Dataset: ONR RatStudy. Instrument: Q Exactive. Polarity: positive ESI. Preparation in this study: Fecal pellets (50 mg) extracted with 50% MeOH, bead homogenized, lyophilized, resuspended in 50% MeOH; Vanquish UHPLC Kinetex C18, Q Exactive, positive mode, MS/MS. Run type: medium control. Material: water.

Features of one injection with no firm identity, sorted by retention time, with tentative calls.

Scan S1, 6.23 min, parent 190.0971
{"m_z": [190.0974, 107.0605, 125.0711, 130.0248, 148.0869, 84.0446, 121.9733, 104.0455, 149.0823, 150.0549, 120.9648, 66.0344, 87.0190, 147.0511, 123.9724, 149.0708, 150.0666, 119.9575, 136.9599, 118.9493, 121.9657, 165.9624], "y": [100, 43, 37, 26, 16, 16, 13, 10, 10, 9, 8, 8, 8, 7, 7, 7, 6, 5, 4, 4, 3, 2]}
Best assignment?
C10H12N3O+; most likely C10H11N3O as [M+H]+. No structure assigned. Confidence 0.88.
Chance of each structure for C10H11N3O [M+H]+: Cc1cc(C)n2c(=O)cc(C)nc2n1 (in silico), p=20%; other, p=80%
Annotated peaks: 190.0974 = C10H12N3O+ precursor; 150.0666 = C7H8N3O+ (C3H4 lost); 149.0708 = C8H9N2O+ (C2H3N lost); 148.0869 = C8H10N3+ (C2H2O lost); 125.0711 = C6H9N2O+ (C4H3N lost); 107.0605 = C6H7N2+ (C4H5NO lost); 84.0446 = C4H6NO+ (C6H6N2 lost); 66.0344 = C4H4N+ (C6H8N2O lost)

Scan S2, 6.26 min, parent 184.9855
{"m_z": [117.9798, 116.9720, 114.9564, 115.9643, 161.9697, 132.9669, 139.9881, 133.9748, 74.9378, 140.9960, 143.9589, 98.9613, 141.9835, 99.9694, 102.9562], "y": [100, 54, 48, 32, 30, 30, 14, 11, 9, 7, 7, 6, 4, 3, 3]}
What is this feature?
Reads as inorganic or metal-containing ion. Confidence 0.80.

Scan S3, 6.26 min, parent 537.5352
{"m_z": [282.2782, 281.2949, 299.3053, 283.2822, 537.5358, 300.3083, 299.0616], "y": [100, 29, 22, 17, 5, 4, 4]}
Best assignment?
Tentatively N-[2-(hexadecanoylamino)ethyl]hexadecanamide, CCCCCCCCCCCCCCCC(=O)NCCNC(=O)CCCCCCCCCCCCCCC or a related isomer (C34H68N2O2, [M+H]+). Likely class: Fatty Acyls. Confidence 0.68.
Chance of each structure for C34H68N2O2 [M+H]+: N-[2-(hexadecanoylamino)ethyl]hexadecanamide, CCCCCCCCCCCCCCCC(=O)NCCNC(=O)CCCCCCCCCCCCCCC, p=68%; other, p=32%
Annotated peaks: 537.5358 = C34H69N2O2+ precursor; 299.3053 = C18H39N2O+; 282.2782 = C18H36NO+; 281.2949 = C18H37N2+

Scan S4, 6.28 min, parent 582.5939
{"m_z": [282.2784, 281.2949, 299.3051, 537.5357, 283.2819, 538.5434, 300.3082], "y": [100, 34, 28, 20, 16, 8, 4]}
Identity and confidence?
Likely N-[2-(hexadecanoylamino)ethyl]octadecanamide, CCCCCCCCCCCCCCCCCC(=O)NCCNC(=O)CCCCCCCCCCCCCCC or a close isomer (C36H72N2O2, [M+NH4]+). Confidence 0.72.
Chance of each structure for C36H72N2O2 [M+NH4]+: N-[2-(hexadecanoylamino)ethyl]octadecanamide, CCCCCCCCCCCCCCCCCC(=O)NCCNC(=O)CCCCCCCCCCCCCCC, p=72%; other, p=28%
Annotated peaks: 537.5357 = C34H69N2O2+ (C2H7N lost); 299.3051 = C18H39N2O+; 282.2784 = C18H36NO+; 281.2949 = C18H37N2+

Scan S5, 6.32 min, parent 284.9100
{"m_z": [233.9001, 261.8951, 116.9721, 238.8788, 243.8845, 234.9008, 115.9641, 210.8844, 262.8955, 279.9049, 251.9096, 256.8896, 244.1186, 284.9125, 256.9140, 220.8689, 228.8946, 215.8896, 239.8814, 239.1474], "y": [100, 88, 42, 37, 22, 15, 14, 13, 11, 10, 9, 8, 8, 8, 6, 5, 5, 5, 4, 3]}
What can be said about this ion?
Reads as inorganic or metal-containing ion. Confidence 0.80.

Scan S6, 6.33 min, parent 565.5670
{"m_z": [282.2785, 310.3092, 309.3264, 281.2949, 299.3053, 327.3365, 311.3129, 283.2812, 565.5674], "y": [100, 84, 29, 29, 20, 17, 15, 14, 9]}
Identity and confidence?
Likely N-[2-(hexadecanoylamino)ethyl]octadecanamide, CCCCCCCCCCCCCCCCCC(=O)NCCNC(=O)CCCCCCCCCCCCCCC or a close isomer (C36H72N2O2, [M+H]+). Likely class: Fatty Acyls. Confidence 0.73.
Chance of each structure for C36H72N2O2 [M+H]+: N-[2-(hexadecanoylamino)ethyl]octadecanamide, CCCCCCCCCCCCCCCCCC(=O)NCCNC(=O)CCCCCCCCCCCCCCC, p=73%; other, p=27%
Annotated peaks: 565.5674 = C36H73N2O2+ precursor; 327.3365 = C20H43N2O+; 310.3092 = C20H40NO+; 309.3264 = C20H41N2+; 299.3053 = C18H39N2O+; 282.2785 = C18H36NO+; 281.2949 = C18H37N2+

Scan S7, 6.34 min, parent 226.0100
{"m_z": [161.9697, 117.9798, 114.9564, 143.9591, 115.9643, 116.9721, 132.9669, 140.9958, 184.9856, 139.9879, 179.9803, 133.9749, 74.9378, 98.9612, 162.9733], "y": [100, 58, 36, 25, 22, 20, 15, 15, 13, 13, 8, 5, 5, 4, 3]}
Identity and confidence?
Reads as inorganic or metal-containing ion. Confidence 0.80.

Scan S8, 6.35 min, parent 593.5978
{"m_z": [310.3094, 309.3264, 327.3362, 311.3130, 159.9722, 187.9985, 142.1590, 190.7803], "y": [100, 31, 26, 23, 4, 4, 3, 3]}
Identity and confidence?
Likely CCCCCCCCCCCCCCCCCC(=O)NCCNC(=O)CCCCCCCCCCCCCCCCC or a close isomer (C38H76N2O2, [M+H]+). Confidence 0.75.
Chance of each structure for C38H76N2O2 [M+H]+: CCCCCCCCCCCCCCCCCC(=O)NCCNC(=O)CCCCCCCCCCCCCCCCC, p=75%; other, p=25%
Annotated peaks: 327.3362 = C20H43N2O+; 310.3094 = C20H40NO+; 309.3264 = C20H41N2+

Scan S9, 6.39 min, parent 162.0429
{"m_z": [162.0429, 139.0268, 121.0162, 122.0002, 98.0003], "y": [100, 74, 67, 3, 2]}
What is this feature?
Reads as calcium adduct ion (CaC2H10N4O2+). Confidence 0.67.

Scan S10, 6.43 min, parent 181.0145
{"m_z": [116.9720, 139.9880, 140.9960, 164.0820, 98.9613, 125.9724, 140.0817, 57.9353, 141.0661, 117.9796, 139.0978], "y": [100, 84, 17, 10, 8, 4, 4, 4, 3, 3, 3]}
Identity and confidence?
Reads as nickel adduct ion (NiC6H9N3+). Confidence 0.54.

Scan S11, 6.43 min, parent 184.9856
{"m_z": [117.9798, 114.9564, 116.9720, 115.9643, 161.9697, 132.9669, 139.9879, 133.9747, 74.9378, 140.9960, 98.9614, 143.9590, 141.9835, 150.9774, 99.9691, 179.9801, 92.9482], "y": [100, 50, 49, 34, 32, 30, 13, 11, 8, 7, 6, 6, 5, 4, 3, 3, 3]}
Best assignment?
Reads as inorganic or metal-containing ion. Confidence 0.80.

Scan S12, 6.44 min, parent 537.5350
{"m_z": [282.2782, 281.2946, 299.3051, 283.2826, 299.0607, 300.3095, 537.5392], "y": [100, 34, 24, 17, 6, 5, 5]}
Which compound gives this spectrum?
Tentatively N-[2-(hexadecanoylamino)ethyl]hexadecanamide, CCCCCCCCCCCCCCCC(=O)NCCNC(=O)CCCCCCCCCCCCCCC or a related isomer (C34H68N2O2, [M+H]+). Likely class: Fatty Acyls. Confidence 0.68.
Chance of each structure for C34H68N2O2 [M+H]+: N-[2-(hexadecanoylamino)ethyl]hexadecanamide, CCCCCCCCCCCCCCCC(=O)NCCNC(=O)CCCCCCCCCCCCCCC, p=68%; other, p=32%
Annotated peaks: 537.5392 = C34H69N2O2+ precursor; 299.3051 = C18H39N2O+; 282.2782 = C18H36NO+; 281.2946 = C18H37N2+

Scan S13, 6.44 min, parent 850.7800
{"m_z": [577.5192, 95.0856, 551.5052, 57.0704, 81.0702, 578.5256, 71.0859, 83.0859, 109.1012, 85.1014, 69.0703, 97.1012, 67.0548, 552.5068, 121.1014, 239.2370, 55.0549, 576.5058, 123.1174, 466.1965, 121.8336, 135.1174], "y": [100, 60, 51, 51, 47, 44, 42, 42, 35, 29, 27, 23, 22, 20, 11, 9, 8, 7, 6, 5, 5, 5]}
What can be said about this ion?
Tentative composition C53H102NO6+.

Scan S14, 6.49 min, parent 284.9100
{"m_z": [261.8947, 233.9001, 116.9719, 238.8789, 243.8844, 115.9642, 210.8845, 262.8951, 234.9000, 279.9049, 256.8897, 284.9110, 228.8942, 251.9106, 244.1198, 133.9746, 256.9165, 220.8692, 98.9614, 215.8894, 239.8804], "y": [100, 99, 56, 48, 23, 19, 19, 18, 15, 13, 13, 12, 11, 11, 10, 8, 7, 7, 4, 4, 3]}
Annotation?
Reads as inorganic or metal-containing ion. Confidence 0.80.

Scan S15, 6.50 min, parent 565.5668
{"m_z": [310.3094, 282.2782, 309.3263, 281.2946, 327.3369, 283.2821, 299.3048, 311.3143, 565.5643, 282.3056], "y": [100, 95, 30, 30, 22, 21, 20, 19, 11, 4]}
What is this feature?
Likely N-[2-(hexadecanoylamino)ethyl]octadecanamide, CCCCCCCCCCCCCCCCCC(=O)NCCNC(=O)CCCCCCCCCCCCCCC or a close isomer (C36H72N2O2, [M+H]+). Confidence 0.73.
Chance of each structure for C36H72N2O2 [M+H]+: N-[2-(hexadecanoylamino)ethyl]octadecanamide, CCCCCCCCCCCCCCCCCC(=O)NCCNC(=O)CCCCCCCCCCCCCCC, p=73%; other, p=27%
Annotated peaks: 565.5643 = C36H73N2O2+ precursor; 327.3369 = C20H43N2O+; 310.3094 = C20H40NO+; 309.3263 = C20H41N2+; 299.3048 = C18H39N2O+; 282.2782 = C18H36NO+; 281.2946 = C18H37N2+

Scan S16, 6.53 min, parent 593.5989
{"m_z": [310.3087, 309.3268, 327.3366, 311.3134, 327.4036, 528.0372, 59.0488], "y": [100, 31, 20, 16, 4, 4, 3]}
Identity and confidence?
Tentative composition C38H77N2O2+. The call may need more than this one scan.

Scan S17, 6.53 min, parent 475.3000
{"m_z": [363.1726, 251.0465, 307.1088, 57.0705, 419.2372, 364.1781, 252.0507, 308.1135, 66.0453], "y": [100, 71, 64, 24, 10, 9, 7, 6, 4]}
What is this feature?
C28H44O4P+; most likely C28H43O4P as [M+H]+. No structure assigned. Likely class: Organic phosphoric acids and derivatives. Confidence 0.90.
Chance of each structure for C28H43O4P [M+H]+: bis(2,4-ditert-butylphenyl) hydrogen phosphate, CC(C)(C)c1ccc(OP(=O)(O)Oc2ccc(C(C)(C)C)cc2C(C)(C)C)c(C(C)(C)C)c1, p=30%; bis(2,6-ditert-butylphenyl) hydrogen phosphate, CC(C)(C)c1cccc(C(C)(C)C)c1OP(=O)(O)Oc1c(C(C)(C)C)cccc1C(C)(C)C, p=7%; CC(C)(C)CC(C)(C)c1ccc(OP(=O)(O)Oc2ccc(C(C)(C)CC(C)(C)C)cc2)cc1, p=4%; bis(3,5-ditert-butylphenyl) hydrogen phosphate, CC(C)(C)c1cc(OP(=O)(O)Oc2cc(C(C)(C)C)cc(C(C)(C)C)c2)cc(C(C)(C)C)c1, p=3%; other, p=56%
Annotated peaks: 419.2372 = C24H36O4P+ (C4H8 lost); 363.1726 = C20H28O4P+ (C8H16 lost); 307.1088 = C16H20O4P+ (C12H24 lost); 251.0465 = C12H12O4P+; 57.0705 = C4H9+

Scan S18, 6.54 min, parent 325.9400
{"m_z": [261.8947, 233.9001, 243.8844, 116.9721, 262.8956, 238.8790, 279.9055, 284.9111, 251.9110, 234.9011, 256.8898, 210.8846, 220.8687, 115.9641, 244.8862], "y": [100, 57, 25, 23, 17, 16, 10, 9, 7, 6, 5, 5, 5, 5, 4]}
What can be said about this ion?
Reads as inorganic or metal-containing ion. Confidence 0.80.

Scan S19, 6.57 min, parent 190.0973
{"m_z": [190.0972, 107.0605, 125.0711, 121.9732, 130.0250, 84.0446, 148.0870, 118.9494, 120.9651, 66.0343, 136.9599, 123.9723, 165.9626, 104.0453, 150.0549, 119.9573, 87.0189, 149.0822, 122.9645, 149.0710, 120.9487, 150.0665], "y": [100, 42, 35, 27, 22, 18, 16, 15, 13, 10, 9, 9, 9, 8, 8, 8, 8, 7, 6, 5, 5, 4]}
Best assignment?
C10H12N3O+; most likely C10H11N3O as [M+H]+. No structure assigned.

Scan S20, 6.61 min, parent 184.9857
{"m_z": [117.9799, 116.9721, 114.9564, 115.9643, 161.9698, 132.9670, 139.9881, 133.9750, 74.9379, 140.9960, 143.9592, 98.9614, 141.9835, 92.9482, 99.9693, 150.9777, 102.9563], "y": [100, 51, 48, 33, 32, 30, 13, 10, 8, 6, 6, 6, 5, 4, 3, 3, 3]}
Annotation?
Reads as inorganic or metal-containing ion. Confidence 0.80.

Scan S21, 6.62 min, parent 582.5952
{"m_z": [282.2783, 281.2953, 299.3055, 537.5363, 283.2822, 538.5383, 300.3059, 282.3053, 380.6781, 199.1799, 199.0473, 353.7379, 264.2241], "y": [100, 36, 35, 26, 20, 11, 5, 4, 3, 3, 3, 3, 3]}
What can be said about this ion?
Likely N-[2-(hexadecanoylamino)ethyl]octadecanamide, CCCCCCCCCCCCCCCCCC(=O)NCCNC(=O)CCCCCCCCCCCCCCC or a close isomer (C36H72N2O2, [M+NH4]+). Confidence 0.71.
Chance of each structure for C36H72N2O2 [M+NH4]+: N-[2-(hexadecanoylamino)ethyl]octadecanamide, CCCCCCCCCCCCCCCCCC(=O)NCCNC(=O)CCCCCCCCCCCCCCC, p=71%; other, p=29%
Annotated peaks: 537.5363 = C34H69N2O2+ (C2H7N lost); 299.3055 = C18H39N2O+; 282.2783 = C18H36NO+; 281.2953 = C18H37N2+

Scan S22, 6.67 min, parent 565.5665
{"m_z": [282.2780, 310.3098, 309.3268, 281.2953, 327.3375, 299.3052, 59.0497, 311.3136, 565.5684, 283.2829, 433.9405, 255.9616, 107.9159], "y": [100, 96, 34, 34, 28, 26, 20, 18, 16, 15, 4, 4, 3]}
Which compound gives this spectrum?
Likely N-[2-(hexadecanoylamino)ethyl]octadecanamide, CCCCCCCCCCCCCCCCCC(=O)NCCNC(=O)CCCCCCCCCCCCCCC or a close isomer (C36H72N2O2, [M+H]+). Likely class: Fatty Acyls. Confidence 0.73.
Chance of each structure for C36H72N2O2 [M+H]+: N-[2-(hexadecanoylamino)ethyl]octadecanamide, CCCCCCCCCCCCCCCCCC(=O)NCCNC(=O)CCCCCCCCCCCCCCC, p=73%; other, p=27%
Annotated peaks: 565.5684 = C36H73N2O2+ precursor; 327.3375 = C20H43N2O+; 310.3098 = C20H40NO+; 309.3268 = C20H41N2+; 299.3052 = C18H39N2O+; 282.2780 = C18H36NO+; 281.2953 = C18H37N2+; 59.0497 = C3H7O+
